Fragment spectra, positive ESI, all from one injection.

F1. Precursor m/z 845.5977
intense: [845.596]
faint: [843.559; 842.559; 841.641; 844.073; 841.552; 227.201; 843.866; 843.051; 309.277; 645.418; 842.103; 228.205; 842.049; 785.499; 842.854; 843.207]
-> Ion formula probably C44H86NaO13+. A better scan would help confirm this. Elutes at 522 s.

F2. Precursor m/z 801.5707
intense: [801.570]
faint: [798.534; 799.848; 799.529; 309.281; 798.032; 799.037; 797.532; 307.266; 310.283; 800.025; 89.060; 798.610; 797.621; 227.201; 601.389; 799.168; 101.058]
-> Ion formula probably C42H82NaO12+. A better scan would help confirm this. Elutes at 524 s.

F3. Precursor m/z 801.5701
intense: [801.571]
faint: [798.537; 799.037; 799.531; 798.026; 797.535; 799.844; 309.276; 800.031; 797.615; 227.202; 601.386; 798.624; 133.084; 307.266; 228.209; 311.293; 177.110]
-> Ion formula probably C42H82NaO12+. A better scan would help confirm this. Elutes at 525 s.

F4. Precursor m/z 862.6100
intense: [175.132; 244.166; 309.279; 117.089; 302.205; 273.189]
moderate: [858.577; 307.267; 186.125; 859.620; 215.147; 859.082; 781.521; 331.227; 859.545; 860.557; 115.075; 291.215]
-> By mass alone: 115.075 C6H11O2+. No formula scored well. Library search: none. Elutes at 528 s.

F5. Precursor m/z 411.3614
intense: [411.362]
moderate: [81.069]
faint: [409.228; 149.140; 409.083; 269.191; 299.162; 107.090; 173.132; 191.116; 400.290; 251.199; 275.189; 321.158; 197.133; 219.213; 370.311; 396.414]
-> By mass alone: 173.132 C13H17+, 81.069 C6H9+. No formula scored well. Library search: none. Elutes at 530 s.

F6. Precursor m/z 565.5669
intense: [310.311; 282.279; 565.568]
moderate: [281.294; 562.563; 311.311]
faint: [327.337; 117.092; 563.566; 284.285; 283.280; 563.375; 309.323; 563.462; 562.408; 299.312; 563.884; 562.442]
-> Ion formula probably C36H73N2O2+. Elutes at 531 s.

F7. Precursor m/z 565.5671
intense: [282.278 [C18H36NO+]; 565.568 [C36H73N2O2+ precursor]; 310.311 [C20H40NO+]]
moderate: [309.327 [C20H41N2+]; 281.294 [C18H37N2+]; 283.277; 108.086]
faint: [563.573; 311.309; 299.304; 117.091 [C6H13O2+]; 563.374; 327.342; 562.575; 563.513; 137.107 [C8H13N2+]; 280.269; 175.137]
-> [M+H]+ of C36H72N2O2; probably N-[2-(hexadecanoylamino)ethyl]octadecanamide, CCCCCCCCCCCCCCCCCC(=O)NCCNC(=O)CCCCCCCCCCCCCCC or a near isomer. Confidence 0.70. Elutes at 532 s.
Chance of each structure for C36H72N2O2 [M+H]+: N-[2-(hexadecanoylamino)ethyl]octadecanamide, CCCCCCCCCCCCCCCCCC(=O)NCCNC(=O)CCCCCCCCCCCCCCC: 0.70; other: 0.30

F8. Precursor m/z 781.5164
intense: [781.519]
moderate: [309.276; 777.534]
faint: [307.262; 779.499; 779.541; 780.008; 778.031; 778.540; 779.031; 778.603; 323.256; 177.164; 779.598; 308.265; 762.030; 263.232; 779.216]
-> No formula scored well. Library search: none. Elutes at 532 s.

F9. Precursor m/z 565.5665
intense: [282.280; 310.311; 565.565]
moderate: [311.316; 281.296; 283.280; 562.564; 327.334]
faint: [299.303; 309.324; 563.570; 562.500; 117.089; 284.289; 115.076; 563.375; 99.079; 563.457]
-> The ion is C36H73N2O2+. A better scan would help confirm this. Elutes at 533 s.

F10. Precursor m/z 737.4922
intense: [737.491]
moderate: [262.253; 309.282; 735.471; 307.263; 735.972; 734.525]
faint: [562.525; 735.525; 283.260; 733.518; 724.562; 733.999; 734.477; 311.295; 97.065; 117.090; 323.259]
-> By mass alone: 117.090 C6H13O2+. No formula scored well. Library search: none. Elutes at 533 s.

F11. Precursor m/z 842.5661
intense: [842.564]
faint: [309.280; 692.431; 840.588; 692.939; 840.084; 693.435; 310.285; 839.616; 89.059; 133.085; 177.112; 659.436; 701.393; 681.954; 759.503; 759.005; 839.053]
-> By mass alone: 89.059 C4H9O2+. Often a marker: 89.059 (polyethylene glycol unit); isomers are possible. No formula scored well. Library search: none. Elutes at 537 s.

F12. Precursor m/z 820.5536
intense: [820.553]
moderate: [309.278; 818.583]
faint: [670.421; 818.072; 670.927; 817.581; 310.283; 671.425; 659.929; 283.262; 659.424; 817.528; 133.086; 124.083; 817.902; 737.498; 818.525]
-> No formula scored well. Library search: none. Elutes at 537 s.

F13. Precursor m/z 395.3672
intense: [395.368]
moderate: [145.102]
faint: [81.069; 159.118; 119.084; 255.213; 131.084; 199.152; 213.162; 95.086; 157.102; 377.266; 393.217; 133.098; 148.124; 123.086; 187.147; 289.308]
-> The ion is C29H47+. A better scan would help confirm this. Elutes at 537 s.

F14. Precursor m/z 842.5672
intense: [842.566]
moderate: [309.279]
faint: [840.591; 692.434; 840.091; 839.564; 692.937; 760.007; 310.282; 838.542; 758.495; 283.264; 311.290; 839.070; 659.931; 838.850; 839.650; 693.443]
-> No formula scored well. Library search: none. Elutes at 539 s.

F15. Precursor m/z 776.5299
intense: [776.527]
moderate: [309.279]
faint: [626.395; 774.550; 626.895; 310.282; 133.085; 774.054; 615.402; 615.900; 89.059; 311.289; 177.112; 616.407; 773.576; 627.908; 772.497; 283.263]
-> By mass alone: 89.059 C4H9O2+. No formula scored well. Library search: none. Elutes at 539 s.

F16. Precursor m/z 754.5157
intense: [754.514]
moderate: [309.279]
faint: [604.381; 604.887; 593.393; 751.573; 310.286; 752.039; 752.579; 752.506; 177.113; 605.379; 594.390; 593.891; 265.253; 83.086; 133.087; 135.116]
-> By mass alone: 135.116 C10H15+, 83.086 C6H11+. No formula scored well. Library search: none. Elutes at 540 s.

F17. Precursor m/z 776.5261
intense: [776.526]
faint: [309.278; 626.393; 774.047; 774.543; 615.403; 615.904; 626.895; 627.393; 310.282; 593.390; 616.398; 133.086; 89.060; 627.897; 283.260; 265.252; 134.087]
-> By mass alone: 89.060 C4H9O2+. No formula scored well. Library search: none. Elutes at 540 s.

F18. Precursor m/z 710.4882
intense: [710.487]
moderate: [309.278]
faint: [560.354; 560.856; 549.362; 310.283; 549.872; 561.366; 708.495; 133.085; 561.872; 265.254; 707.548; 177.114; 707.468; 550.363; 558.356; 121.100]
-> By mass alone: 121.100 C9H13+. No formula scored well. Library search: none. Elutes at 542 s.

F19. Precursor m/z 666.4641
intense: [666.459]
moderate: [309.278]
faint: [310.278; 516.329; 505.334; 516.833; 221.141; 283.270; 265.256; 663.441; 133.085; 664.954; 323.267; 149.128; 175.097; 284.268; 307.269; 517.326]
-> By mass alone: 149.128 C6H17N2O2+. No formula scored well. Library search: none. Elutes at 544 s.

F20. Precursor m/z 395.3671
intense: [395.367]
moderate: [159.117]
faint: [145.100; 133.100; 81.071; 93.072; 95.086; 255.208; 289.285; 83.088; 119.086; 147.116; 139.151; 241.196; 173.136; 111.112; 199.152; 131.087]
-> The ion is C29H47+. A better scan would help confirm this. Elutes at 546 s.

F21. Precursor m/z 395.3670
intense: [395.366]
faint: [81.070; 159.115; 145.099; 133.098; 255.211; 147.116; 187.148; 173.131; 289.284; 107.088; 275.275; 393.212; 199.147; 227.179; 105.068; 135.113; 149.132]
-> Ion formula probably C29H47+. Elutes at 547 s.

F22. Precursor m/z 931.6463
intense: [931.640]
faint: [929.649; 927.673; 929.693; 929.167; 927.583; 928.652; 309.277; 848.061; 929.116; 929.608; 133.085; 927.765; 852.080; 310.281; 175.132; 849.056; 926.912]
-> No formula scored well. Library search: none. Elutes at 549 s.

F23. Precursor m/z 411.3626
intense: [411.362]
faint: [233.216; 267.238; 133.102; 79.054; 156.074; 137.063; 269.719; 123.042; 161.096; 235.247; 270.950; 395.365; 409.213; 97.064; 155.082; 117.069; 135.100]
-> Ion formula probably C29H47O+. A better scan would help confirm this. Elutes at 550 s.

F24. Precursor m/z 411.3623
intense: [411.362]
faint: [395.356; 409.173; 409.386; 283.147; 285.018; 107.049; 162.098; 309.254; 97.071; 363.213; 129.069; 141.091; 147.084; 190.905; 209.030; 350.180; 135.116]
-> Ion formula probably C29H47O+. A better scan would help confirm this. Elutes at 551 s.

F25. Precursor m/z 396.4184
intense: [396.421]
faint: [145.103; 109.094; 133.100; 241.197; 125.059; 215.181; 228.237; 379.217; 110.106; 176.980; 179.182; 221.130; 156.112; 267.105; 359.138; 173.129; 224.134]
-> By mass alone: 156.112 C7H14N3O+, 125.059 C7H9O2+. No formula scored well. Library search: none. Elutes at 552 s.
